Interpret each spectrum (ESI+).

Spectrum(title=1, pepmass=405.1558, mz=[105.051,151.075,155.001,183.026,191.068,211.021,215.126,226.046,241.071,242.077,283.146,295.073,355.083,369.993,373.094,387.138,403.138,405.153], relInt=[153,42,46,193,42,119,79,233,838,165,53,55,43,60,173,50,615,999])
Best ion formula, uncertain: C21H25O8+. RT = 5.1 min

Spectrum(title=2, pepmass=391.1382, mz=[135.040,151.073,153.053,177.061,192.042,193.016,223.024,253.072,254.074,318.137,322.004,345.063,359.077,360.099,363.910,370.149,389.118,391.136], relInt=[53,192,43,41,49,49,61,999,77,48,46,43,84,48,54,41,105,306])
C20H23O8+; most likely C20H22O8 as [M+H]+. No structure assigned. RT = 5.1 min.
Peak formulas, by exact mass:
151.073 C9H11O2+
153.053 C8H9O3+
223.024 C10H7O6+ (loss of C10H16O2)
253.072 C12H13O6+ (loss of C8H10O2)
391.136 precursor

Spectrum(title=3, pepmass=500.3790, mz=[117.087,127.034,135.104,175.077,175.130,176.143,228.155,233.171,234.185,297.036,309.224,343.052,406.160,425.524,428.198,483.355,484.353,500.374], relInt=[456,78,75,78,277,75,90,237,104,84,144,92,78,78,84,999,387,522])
Composition C24H54NO9+; not identified further. A better scan would help confirm this. RT = 4.8 min

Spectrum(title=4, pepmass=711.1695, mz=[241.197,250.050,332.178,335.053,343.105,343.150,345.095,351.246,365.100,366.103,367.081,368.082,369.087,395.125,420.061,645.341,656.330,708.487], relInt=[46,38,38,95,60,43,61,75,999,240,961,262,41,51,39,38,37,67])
Best ion formula, uncertain: C36H32NaO14+. RT = 4.9 min.
Peak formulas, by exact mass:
343.105 C24H16NaO+

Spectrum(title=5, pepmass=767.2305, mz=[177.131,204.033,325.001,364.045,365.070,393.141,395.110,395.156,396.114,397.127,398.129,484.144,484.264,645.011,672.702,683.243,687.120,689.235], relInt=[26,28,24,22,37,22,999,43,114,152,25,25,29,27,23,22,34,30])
Composition C40H40NaO14+; not identified further. A better scan would help confirm this. RT = 4.9 min

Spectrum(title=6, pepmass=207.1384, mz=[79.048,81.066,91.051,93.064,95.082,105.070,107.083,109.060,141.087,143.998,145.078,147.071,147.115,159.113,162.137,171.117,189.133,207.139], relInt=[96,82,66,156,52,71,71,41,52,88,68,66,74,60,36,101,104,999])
Best ion formula, uncertain: C13H19O2+. RT = 5.0 min

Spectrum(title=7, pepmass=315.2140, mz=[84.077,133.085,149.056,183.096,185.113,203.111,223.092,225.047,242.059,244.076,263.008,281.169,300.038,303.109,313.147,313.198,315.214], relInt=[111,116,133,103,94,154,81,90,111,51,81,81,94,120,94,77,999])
Composition C15H32NaO5+; not identified further. This ion alone may not settle the call. RT = 4.6 min

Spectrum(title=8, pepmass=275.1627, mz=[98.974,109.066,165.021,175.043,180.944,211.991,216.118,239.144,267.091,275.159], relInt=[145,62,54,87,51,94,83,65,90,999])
Composition C15H24NaO3+; not identified further. This ion alone may not settle the call. RT = 4.6 min

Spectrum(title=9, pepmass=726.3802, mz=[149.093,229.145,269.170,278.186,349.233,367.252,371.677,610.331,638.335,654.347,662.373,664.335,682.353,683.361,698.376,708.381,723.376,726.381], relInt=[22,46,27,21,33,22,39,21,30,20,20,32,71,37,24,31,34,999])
C34H53N7NaO9+; most likely C34H53N7O9 as [M+Na]+. No structure assigned. A better scan would help confirm this. RT = 4.4 min.
Peak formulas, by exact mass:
229.145 C13H17N4+
726.381 precursor

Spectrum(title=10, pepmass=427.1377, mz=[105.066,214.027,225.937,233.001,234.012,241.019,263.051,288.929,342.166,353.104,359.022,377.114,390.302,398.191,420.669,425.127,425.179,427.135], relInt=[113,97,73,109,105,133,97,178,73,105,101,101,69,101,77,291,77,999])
Best ion formula, uncertain: C21H24NaO8+. A better scan would help confirm this. RT = 5.1 min

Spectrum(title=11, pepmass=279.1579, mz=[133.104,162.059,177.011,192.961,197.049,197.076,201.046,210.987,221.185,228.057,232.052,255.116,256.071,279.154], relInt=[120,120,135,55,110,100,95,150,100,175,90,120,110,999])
Best ion formula, uncertain: C14H24NaO4+. This ion alone may not settle the call. Some main peaks are unassigned, so the spectrum may be mixed. RT = 4.7 min

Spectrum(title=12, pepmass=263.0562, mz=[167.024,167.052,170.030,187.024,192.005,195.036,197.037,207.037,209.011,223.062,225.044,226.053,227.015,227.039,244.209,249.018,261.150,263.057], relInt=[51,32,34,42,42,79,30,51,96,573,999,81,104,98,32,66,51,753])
Reads as siloxane background ion. A better scan would help confirm this. RT = 4.8 min

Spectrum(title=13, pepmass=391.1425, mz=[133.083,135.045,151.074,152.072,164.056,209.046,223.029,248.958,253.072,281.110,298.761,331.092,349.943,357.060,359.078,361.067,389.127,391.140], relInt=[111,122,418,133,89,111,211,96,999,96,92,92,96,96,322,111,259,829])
Best ion formula, uncertain: C20H23O8+. A better scan would help confirm this. RT = 5.1 min.
Peak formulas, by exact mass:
135.045 C8H7O2+
151.074 C9H11O2+
253.072 C12H13O6+ (loss of C8H10O2)
391.140 precursor

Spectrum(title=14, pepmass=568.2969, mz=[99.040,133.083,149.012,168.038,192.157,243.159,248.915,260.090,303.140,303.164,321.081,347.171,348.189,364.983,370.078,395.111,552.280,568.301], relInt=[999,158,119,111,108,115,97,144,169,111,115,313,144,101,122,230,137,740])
Formula candidates: C29H43N3NaO7+, score 0.11. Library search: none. RT = 4.5 min

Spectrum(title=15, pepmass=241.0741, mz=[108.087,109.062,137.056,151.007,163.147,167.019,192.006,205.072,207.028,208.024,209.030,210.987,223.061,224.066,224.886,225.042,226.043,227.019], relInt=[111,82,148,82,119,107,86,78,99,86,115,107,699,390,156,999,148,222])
Reads as siloxane background ion. A better scan would help confirm this. RT = 4.8 min

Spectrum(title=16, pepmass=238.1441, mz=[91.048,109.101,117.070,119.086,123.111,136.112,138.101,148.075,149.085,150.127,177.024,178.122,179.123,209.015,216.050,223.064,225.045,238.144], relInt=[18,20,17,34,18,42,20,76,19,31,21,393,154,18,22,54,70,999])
Best ion formula, uncertain: C13H20NO3+. RT = 4.8 min.
Peak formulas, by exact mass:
109.101 C8H13+ (loss of C5H7NO3)
117.070 C9H9+ (loss of C4H11NO3)
119.086 C9H11+ (loss of C4H9NO3)
136.112 C9H14N+ (loss of C4H6O3)
148.075 C9H10NO+ (loss of C4H10O2)
150.127 C10H16N+ (loss of C3H4O3)
178.122 C11H16NO+ (loss of C2H4O2)
238.144 precursor

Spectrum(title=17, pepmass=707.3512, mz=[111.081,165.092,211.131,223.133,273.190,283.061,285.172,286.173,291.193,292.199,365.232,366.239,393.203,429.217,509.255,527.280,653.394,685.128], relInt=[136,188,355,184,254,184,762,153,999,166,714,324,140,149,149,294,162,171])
Best ion formula, uncertain: C33H55O16+. A better scan would help confirm this. RT = 4.6 min.
Peak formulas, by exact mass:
111.081 C7H11O+
165.092 C10H13O2+
211.131 C12H19O3+
223.133 C13H19O3+
283.061 C16H11O5+
291.193 C18H27O3+
365.232 C21H33O5+
509.255 C23H41O12+ (loss of C10H14O4)
527.280 C27H43O10+ (loss of C6H12O6)

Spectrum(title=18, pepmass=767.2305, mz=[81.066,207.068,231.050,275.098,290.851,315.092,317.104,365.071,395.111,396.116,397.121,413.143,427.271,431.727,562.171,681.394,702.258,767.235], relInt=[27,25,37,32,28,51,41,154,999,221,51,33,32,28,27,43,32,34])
Composition C40H40NaO14+; not identified further. A better scan would help confirm this. RT = 4.5 min.
Peak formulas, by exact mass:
315.092 C10H19O11+
317.104 C10H21O11+
767.235 precursor

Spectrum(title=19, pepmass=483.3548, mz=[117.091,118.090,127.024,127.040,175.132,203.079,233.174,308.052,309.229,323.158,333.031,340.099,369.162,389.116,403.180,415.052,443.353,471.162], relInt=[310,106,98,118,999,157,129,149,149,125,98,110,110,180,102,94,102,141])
Tentatively PPG (8), CC(O)COC(C)COC(C)COC(C)COC(C)COC(C)COC(C)COC(C)CO (C24H50O9, [M+H]+). RT = 4.8 min.
Peak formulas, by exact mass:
117.091 C6H13O2+
127.024 C2H7O6+
127.040 C6H7O3+
175.132 C9H19O3+
233.174 C12H25O4+
309.229 C15H33O6+ (loss of C9H18O3)
Possible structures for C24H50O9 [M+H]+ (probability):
0.52 PPG (8), CC(O)COC(C)COC(C)COC(C)COC(C)COC(C)COC(C)COC(C)CO
0.48 something else

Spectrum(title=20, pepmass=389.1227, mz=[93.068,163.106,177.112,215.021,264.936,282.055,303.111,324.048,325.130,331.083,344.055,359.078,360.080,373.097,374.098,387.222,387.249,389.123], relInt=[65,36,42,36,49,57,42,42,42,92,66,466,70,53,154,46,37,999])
C20H21O8+; most likely C20H20O8 as [M+H]+. No structure assigned. RT = 4.9 min.
Peak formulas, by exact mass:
93.068 C7H9+
331.083 C17H15O7+ (loss of C3H6O)
359.078 C18H15O8+ (loss of C2H6)
389.123 precursor

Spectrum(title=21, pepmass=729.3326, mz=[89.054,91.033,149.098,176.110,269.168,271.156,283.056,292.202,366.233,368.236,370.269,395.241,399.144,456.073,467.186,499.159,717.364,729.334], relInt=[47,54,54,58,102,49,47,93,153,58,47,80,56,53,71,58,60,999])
Best ion formula, uncertain: C33H54NaO16+. This ion alone may not settle the call. RT = 4.6 min.
Peak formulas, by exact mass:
499.159 C17H32NaO15+
729.334 precursor

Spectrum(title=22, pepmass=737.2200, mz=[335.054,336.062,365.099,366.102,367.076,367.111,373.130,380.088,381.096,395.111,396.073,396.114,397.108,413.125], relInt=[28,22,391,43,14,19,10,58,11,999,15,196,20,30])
Best ion formula, uncertain: C32H42NaO18+. A better scan would help confirm this. RT = 4.9 min

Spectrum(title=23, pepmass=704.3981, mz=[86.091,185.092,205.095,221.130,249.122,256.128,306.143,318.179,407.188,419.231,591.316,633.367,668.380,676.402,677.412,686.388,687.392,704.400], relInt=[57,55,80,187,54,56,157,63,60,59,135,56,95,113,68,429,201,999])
C34H54N7O9+; most likely C34H53N7O9 as [M+H]+. No structure assigned. Class: Carboxylic acids and derivatives. RT = 4.4 min.
Peak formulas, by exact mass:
185.092 C8H13N2O3+
205.095 C11H13N2O2+
221.130 C17H17+
249.122 C13H17N2O3+
318.179 C17H24N3O3+
668.380 C34H50N7O7+ (loss of 2 H2O)
676.402 C33H54N7O8+ (loss of CO)
686.388 C34H52N7O8+ (loss of H2O)
704.400 precursor

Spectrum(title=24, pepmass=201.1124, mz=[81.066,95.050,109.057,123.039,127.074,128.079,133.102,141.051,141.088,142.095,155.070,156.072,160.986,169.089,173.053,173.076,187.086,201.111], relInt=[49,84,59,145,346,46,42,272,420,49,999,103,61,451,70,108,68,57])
Composition C10H17O4+; not identified further. A better scan would help confirm this. Some main peaks are unassigned, so the spectrum may be mixed. RT = 4.6 min

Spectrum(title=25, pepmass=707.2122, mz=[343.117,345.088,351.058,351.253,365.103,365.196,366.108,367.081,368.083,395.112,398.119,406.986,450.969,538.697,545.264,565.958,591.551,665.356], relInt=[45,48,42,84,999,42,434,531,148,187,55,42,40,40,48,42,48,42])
Likely 6-Demethoxytangeretin, COc1ccc(-c2cc(=O)c3c(OC)cc(OC)c(OC)c3o2)cc1 or a close isomer (C19H18O6, [2M+Na]+). This ion alone may not settle the call. RT = 4.9 min.
Peak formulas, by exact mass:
343.117 C19H19O6+
351.058 C21H12NaO4+

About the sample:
Species: Citrus sinensis
Mass spectrometer: maXis 4G
Study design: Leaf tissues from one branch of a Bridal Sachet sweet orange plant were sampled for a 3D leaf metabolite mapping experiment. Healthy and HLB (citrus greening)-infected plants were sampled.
Material: leaf
Extract: ethanol (100%)
Project: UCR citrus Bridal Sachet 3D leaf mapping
